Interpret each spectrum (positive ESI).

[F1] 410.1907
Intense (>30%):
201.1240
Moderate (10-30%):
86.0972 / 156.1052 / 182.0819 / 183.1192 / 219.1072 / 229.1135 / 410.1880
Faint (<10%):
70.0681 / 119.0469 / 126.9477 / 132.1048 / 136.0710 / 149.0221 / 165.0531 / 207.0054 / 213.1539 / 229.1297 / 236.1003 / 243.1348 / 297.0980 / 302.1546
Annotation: Tentative composition C19H28N3O7+. (p = 0.66). tR 4.7 min.
Chance of each structure for C19H27N3O7 [M+H]+: Asp-Leu-Tyr, CC(C)CC(NC(=O)C(N)CC(=O)O)C(=O)NC(Cc1ccc(O)cc1)C(=O)O (15%) | Leu-Asp-Tyr, CC(C)CC(N)C(=O)NC(CC(=O)O)C(=O)NC(Cc1ccc(O)cc1)C(=O)O (13%) | Ile-Asp-Tyr, CCC(C)C(N)C(=O)NC(CC(=O)O)C(=O)NC(Cc1ccc(O)cc1)C(=O)O (10%) | Asp-Ile-Tyr, CCC(C)C(NC(=O)C(N)CC(=O)O)C(=O)NC(Cc1ccc(O)cc1)C(=O)O (8%) | Val-Glu-Tyr, CC(C)C(N)C(=O)NC(CCC(=O)O)C(=O)NC(Cc1ccc(O)cc1)C(=O)O (5%) | something else (49%)
Peak assignments: 86.0972 C5H12N+ | 136.0710 C3H10N3O3+ | 182.0819 C9H12NO3+ | 201.1240 C9H17N2O3+ | 243.1348 C11H19N2O4+ | 297.0980 C14H17O7+ | 410.1880 precursor

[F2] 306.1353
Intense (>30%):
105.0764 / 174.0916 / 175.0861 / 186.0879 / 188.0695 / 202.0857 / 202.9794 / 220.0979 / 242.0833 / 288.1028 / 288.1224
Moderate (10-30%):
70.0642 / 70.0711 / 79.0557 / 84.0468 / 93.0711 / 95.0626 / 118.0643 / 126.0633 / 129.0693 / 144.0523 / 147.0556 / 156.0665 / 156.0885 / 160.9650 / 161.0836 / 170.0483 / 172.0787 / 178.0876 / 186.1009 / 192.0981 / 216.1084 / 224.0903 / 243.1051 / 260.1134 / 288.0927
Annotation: Small ions: 93.0711 C7H9+, 70.0642 C4H8N+. Possible markers: 70.0642 (proline immonium). Ranked ion formulas (unconfirmed): C13H24NO5S+, score 0.09. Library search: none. tR 4.7 min.

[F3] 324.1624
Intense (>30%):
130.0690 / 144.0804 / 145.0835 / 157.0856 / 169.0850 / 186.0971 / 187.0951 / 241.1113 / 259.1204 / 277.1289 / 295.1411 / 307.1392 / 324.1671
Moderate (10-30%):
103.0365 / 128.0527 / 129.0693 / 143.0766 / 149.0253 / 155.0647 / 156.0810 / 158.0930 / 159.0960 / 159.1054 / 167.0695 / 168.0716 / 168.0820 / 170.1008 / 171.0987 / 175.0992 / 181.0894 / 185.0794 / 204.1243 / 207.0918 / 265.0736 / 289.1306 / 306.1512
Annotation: C16H23N2O5+; most likely C16H22N2O5 as [M+H]+. No structure assigned. The selected precursor is its M+1 isotope peak. (p = 0.75). tR 4.7 min.

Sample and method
Source given for the study: vinegar
MS platform: Agilent 5977B,  TripleTOF5600
Material: commercial vinegar
Project: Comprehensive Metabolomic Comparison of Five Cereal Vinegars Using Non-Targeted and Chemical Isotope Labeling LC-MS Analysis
